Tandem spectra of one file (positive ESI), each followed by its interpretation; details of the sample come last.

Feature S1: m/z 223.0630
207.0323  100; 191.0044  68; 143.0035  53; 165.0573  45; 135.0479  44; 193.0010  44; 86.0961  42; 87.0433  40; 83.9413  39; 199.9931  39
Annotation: Fragments with one fitting formula: 87.0433 C4H7O2+. Eluted at 269 s.

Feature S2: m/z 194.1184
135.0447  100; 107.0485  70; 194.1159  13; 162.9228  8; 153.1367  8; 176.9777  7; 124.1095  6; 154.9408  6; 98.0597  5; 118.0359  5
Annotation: Ion formula C11H16NO2+; adduct and structure open. A better scan would help confirm this. Estimated probability 0.97. Eluted at 273 s.
Peak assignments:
  194.1159 C11H16NO2+ (precursor)
  135.0447 C8H7O2+ (C3H9N lost)
  107.0485 C7H7O+ (C4H9NO lost)
  98.0597 C5H8NO+ (C6H8O lost)

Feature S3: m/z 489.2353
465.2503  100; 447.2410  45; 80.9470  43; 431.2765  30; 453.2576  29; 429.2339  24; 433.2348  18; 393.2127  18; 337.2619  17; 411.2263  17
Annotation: Losses from the precursor: HCl to 453.2576. Eluted at 296 s.

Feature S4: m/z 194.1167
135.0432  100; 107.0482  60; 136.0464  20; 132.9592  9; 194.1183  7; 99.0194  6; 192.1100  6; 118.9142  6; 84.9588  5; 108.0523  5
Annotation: Best ion formula, uncertain: C11H16NO2+. A better scan would help confirm this. Estimated probability 0.89. Eluted at 300 s.
Peak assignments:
  194.1183 C11H16NO2+ (precursor)
  135.0432 C8H7O2+ (C3H9N lost)
  107.0482 C7H7O+ (C4H9NO lost)

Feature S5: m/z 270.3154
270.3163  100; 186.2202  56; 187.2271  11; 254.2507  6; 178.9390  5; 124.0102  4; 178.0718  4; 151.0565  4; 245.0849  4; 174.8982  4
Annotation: Best ion formula, uncertain: C18H40N+. Eluted at 312 s.

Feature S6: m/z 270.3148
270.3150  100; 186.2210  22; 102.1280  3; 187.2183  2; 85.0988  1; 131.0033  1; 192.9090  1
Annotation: Ion formula C18H40N+; adduct and structure open. A better scan would help confirm this. Estimated probability 0.97. Eluted at 322 s.
Peak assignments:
  270.3150 C18H40N+ (precursor)
  186.2210 C12H28N+ (C6H12 lost)
  102.1280 C6H16N+ (C12H24 lost)

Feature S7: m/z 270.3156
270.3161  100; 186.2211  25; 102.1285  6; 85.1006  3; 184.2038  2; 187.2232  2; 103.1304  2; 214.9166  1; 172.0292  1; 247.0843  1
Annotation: Ion formula C18H40N+; adduct and structure open. A better scan would help confirm this. Estimated probability 0.97. Eluted at 323 s.
Peak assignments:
  270.3161 C18H40N+ (precursor)
  186.2211 C12H28N+ (C6H12 lost)
  102.1285 C6H16N+ (C12H24 lost)
  85.1006 C6H13+ (C12H27N lost)

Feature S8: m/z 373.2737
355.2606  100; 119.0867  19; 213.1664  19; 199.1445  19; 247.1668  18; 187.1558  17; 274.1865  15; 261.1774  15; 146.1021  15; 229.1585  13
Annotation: Ion formula C24H37O3+; adduct and structure open. Eluted at 337 s.

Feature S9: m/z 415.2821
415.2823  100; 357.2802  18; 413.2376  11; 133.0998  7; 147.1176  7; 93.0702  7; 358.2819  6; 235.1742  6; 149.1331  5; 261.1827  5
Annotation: Tentatively ChenoDeoxyCholic acid, CC(CCC(=O)O)C1CCC2C3C(O)CC4CC(O)CCC4(C)C3CCC12C or a related isomer (C24H40O4, [M+Na]+). Likely class: Steroids and steroid derivatives. Estimated probability 0.56. Eluted at 352 s.
Chance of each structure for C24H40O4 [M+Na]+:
  Hyodeoxycholic acid, CC(CCC(=O)O)C1CCC2C3CC(O)C4CC(O)CCC4(C)C3CCC12C 0.10
  Deoxycholic acid, CC(CCC(=O)O)C1CCC2C3CCC4CC(O)CCC4(C)C3CC(O)C12C 0.05
  ChenoDeoxyCholic acid, CC(CCC(=O)O)C1CCC2C3C(O)CC4CC(O)CCC4(C)C3CCC12C 0.04
  CC(CCC(=O)O)C1CCC2C3CCC4CC(O)CCC4(C)C3C(O)CC12C 0.03
  not listed 0.78
Peak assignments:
  415.2823 C24H40NaO4+ (precursor)
  357.2802 C24H37O2+ (H3NaO2 lost)
  261.1827 C15H26NaO2+ (C9H14O2 lost)
  149.1331 C11H17+
  147.1176 C11H15+
  93.0702 C7H9+

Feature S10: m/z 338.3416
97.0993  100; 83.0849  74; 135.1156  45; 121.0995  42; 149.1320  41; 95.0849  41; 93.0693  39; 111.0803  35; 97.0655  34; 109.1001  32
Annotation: Ion formula C22H44NO+; adduct and structure open. Estimated probability 0.99. Eluted at 379 s.
Peak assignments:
  149.1320 C11H17+ (C11H27NO lost)
  111.0803 C7H11O+
  97.0655 C6H9O+
  95.0849 C7H11+
  93.0693 C7H9+
  83.0849 C6H11+

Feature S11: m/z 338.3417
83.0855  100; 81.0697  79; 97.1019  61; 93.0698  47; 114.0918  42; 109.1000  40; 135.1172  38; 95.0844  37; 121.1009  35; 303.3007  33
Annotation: C22H44NO+; most likely C22H43NO as [M+H]+. No structure assigned. Likely class: Fatty Acyls. Estimated probability 0.95. Eluted at 383 s.
Peak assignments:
  135.1172 C10H15+
  121.1009 C9H13+
  114.0918 C6H12NO+
  97.1019 C7H13+
  93.0698 C7H9+
  83.0855 C6H11+
  81.0697 C6H9+

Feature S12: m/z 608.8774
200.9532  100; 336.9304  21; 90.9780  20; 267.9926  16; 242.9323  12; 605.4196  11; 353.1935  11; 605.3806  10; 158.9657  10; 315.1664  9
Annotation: Likely inorganic or metal-containing ion. A better scan would help confirm this. Estimated probability 0.78. Eluted at 391 s.

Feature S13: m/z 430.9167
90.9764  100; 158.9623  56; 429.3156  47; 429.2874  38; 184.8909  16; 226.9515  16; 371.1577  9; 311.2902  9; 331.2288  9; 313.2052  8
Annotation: Likely inorganic or metal-containing ion. Estimated probability 0.80. Eluted at 401 s.

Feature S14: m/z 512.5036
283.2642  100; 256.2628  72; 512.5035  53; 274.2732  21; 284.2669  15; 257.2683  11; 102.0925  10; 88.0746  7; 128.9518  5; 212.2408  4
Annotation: Ion formula C32H66NO3+; adduct and structure open. A better scan would help confirm this. Estimated probability 0.94. Eluted at 403 s.
Peak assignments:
  512.5035 C32H66NO3+ (precursor)
  283.2642 C18H35O2+
  274.2732 C16H36NO2+
  256.2628 C16H34NO+

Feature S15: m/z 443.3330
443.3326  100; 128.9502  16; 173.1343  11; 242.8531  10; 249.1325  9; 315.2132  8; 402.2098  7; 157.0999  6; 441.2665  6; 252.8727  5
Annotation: Best ion formula, uncertain: C29H44FO2+. Eluted at 404 s.

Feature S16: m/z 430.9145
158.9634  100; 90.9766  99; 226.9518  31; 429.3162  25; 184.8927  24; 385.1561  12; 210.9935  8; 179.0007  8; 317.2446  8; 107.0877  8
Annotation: Likely salt cluster ion: C6H6O12Na7+. Estimated probability 0.84. Eluted at 405 s.

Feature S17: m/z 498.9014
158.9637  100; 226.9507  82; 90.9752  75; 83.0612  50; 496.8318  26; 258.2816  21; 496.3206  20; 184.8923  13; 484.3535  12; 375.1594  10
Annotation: Likely inorganic or metal-containing ion. Estimated probability 0.80. Eluted at 407 s.

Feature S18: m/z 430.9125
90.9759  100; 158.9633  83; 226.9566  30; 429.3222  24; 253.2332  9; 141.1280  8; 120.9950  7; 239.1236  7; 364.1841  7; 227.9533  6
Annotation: Likely salt cluster ion: C6H6O12Na7+. Estimated probability 0.84. Eluted at 408 s.

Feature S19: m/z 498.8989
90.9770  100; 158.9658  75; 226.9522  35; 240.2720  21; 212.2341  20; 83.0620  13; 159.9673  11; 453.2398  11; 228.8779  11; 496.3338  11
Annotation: Likely inorganic or metal-containing ion. A better scan would help confirm this. Estimated probability 0.75. Eluted at 411 s.

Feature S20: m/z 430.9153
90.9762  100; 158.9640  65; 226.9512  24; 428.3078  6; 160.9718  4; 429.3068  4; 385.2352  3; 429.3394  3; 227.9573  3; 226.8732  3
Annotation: Likely inorganic or metal-containing ion. Estimated probability 0.80. Eluted at 416 s.

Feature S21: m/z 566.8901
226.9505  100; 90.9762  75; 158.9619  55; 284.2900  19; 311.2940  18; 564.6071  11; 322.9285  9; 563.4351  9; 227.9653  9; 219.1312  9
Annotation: Likely salt cluster ion: C8O8F12Na5+. A better scan would help confirm this. Estimated probability 0.80. Eluted at 417 s.

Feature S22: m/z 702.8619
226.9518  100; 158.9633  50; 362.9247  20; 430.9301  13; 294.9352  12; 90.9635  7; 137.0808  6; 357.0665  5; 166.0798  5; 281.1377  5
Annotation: Likely salt cluster ion: C7H14O21P2Na9+. A better scan would help confirm this. Estimated probability 0.73. Eluted at 417 s.

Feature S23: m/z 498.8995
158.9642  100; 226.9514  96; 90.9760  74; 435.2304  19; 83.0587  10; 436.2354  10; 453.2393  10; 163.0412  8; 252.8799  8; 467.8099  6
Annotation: Likely inorganic or metal-containing ion. Estimated probability 0.80. Eluted at 421 s.

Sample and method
Organism or sample type: Gardnerella vaginalis
Instrument: maXis
Run details: strain: Gardnerella vaginalis JCP7276; material: bacterial culture; time: 72 h anaerobic incubation; method: polar C18 reverse phase, positive ESI, maXis Q-ToF; medium: reinforced clostridial medium with bile salts; extract: methanol
Title: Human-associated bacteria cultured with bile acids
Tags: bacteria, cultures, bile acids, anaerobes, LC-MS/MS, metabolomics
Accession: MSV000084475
